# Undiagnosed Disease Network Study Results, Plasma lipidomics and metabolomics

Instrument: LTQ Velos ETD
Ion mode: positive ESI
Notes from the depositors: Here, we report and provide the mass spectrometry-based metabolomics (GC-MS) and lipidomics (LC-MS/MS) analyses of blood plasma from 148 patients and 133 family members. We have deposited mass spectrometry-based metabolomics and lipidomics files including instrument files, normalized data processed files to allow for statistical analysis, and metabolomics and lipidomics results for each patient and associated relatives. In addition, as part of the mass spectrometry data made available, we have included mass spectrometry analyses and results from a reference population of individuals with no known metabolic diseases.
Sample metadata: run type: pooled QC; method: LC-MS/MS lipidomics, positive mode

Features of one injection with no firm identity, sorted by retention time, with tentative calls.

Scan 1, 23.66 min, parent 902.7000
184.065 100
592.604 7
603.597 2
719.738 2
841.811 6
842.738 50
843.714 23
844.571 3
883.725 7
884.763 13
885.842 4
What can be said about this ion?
Ion formula probably C54H97NO7P+. This scan alone may not settle the call.

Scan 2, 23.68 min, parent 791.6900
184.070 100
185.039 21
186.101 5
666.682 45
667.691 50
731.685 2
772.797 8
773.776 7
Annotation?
Ion formula probably C45H94N2O6P+. The selected precursor is its M+2 isotope peak.

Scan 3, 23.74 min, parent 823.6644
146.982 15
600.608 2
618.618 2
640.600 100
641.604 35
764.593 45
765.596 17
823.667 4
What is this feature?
C46H93N2NaO6P+; most likely C46H93N2O6P as [M+Na]+. No structure assigned.
Annotated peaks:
823.667 precursor
764.593 C43H84NNaO6P+
146.982 C2H5NaO4P+

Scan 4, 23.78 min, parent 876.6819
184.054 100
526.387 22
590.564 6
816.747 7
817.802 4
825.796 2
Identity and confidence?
Ion formula probably C52H95NO7P+. This scan alone may not settle the call.

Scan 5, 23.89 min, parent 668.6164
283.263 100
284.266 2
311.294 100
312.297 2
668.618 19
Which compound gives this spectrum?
Ion formula probably C41H82NO5+.
Annotated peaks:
668.618 precursor
311.294 C20H39O2+
283.263 C18H35O2+

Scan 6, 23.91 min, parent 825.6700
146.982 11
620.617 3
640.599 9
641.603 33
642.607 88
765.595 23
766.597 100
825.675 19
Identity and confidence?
Likely the lipid SM 41:1;O2 (C46H93N2O6P, [M+Na]+). The selected precursor is its M+2 isotope peak.

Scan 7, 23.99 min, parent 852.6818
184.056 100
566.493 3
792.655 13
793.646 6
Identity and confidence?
Ion formula probably C50H95NO7P+. This scan alone may not settle the call.

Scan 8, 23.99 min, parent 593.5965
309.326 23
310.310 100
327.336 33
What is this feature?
[M+H]+ of C38H76N2O2; probably CCCCCCCCCCCCCCCCCC(=O)NCCNC(=O)CCCCCCCCCCCCCCCCC or a near isomer. Class: Fatty Acyls.
Possible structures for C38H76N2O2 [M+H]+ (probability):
CCCCCCCCCCCCCCCCCC(=O)NCCNC(=O)CCCCCCCCCCCCCCCCC, p=0.75
other, p=0.25
Annotated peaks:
327.336 C20H43N2O+
310.310 C20H40NO+
309.326 C20H41N2+

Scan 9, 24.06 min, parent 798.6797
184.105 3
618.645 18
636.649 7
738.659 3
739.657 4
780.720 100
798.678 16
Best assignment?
Ion formula C47H92NO8+; adduct and structure open. This scan alone may not settle the call. Much of the strong signal is not assigned to this ion.

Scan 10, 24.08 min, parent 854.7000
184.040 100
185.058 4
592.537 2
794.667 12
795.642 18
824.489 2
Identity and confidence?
Ion formula probably C50H97NO7P+. This scan alone may not settle the call.

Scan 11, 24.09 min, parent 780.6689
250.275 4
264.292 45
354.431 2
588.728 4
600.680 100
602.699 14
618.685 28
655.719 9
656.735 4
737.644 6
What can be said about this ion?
Ion formula C47H90NO7+; adduct and structure open. This scan alone may not settle the call.

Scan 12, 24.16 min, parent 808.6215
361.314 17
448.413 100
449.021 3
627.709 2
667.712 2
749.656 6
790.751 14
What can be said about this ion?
Ion formula C47H87NO7P+; adduct and structure open. Class: Glycerophospholipids. This scan alone may not settle the call.
Annotated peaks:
448.413 C29H54NO2+

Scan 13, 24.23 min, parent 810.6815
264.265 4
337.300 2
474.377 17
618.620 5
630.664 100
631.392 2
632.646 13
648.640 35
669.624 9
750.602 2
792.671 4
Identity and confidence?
Tentatively the lipid HexCer 42:2;O2 (C48H91NO8, [M+H]+). This scan alone may not settle the call.
Annotated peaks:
474.377 C26H52NO6+

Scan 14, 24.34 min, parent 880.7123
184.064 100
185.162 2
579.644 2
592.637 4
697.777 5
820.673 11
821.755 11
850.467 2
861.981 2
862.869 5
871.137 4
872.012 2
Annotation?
Ion formula probably C52H99NO7P+. This scan alone may not settle the call.

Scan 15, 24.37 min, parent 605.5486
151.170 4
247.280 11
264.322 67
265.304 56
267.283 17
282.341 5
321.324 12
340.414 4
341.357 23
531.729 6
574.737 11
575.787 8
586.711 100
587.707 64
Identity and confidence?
Ion formula C39H73O4+; adduct and structure open. This scan alone may not settle the call.

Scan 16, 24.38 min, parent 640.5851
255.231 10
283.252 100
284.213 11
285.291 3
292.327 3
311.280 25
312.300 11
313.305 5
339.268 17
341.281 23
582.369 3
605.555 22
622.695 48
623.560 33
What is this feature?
Ion formula probably C39H78NO5+.

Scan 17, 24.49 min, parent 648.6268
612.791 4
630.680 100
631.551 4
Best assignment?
Ion formula C42H82NO3+; adduct and structure open. This scan alone may not settle the call. Much of the strong signal is not assigned to this ion.

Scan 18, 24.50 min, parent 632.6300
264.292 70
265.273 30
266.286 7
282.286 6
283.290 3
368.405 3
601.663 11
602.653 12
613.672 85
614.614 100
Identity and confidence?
Ion formula C42H82NO2+; adduct and structure open. This scan alone may not settle the call. Much of the strong signal is not assigned to this ion.

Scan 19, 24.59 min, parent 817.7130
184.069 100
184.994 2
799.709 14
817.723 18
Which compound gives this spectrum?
Ion formula C47H98N2O6P+; adduct and structure open.

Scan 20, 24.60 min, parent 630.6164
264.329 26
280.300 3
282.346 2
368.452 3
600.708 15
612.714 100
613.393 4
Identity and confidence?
Ion formula C42H80NO2+; adduct and structure open. This scan alone may not settle the call. Much of the strong signal is not assigned to this ion.

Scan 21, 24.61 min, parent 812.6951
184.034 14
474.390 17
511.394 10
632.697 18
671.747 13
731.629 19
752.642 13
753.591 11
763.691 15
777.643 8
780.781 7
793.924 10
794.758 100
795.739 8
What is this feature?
Ion formula probably C48H94NO8+.

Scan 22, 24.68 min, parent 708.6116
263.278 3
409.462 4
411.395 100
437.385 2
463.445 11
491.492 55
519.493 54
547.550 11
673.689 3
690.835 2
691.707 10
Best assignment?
Ion formula C43H82NO6+; adduct and structure open. This scan alone may not settle the call.

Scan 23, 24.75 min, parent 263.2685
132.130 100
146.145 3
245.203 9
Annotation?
Ion formula probably C14H35N2O2+. This scan alone may not settle the call. Much of the strong signal is not assigned to this ion.

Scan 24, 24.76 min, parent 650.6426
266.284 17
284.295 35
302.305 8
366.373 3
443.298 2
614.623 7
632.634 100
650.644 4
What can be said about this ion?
Tentatively the lipid Cer 42:1;O2 (C42H83NO3, [M+H]+).
Annotated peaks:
650.644 precursor
632.634 C42H82NO2+
614.623 C42H80NO+
302.305 C18H40NO2+
284.295 C18H38NO+
266.284 C18H36N+

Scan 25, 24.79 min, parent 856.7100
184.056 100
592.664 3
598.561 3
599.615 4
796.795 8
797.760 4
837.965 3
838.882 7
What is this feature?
Ion formula probably C50H99NO7P+. This scan alone may not settle the call. Much of the strong signal is not assigned to this ion.

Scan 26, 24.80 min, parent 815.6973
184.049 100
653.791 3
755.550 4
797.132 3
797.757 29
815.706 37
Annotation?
Tentatively the lipid SM 42:1;O2 (C47H95N2O6P, [M+H]+).

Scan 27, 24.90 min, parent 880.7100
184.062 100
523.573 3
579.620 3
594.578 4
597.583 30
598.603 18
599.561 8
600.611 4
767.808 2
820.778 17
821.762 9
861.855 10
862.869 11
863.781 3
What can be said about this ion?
Ion formula probably C52H99NO7P+. This scan alone may not settle the call.

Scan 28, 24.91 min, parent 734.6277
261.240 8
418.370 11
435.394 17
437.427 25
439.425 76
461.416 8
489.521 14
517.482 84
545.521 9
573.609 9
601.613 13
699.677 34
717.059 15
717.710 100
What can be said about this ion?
Ion formula probably C45H84NO6+. This scan alone may not settle the call.

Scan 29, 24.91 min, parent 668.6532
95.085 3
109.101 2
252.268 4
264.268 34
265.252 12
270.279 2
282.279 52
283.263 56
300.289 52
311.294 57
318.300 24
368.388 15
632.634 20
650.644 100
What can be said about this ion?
Likely the lipid Cer 42:0;O3 (C42H85NO4, [M+H]+).
Annotated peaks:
650.644 C42H84NO3+
632.634 C42H82NO2+
368.388 C24H50NO+
318.300 C18H40NO3+
311.294 C20H39O2+
300.289 C18H38NO2+
283.263 C18H35O2+
282.279 C18H36NO+
265.252 C18H33O+
264.268 C18H34N+
252.268 C17H34N+
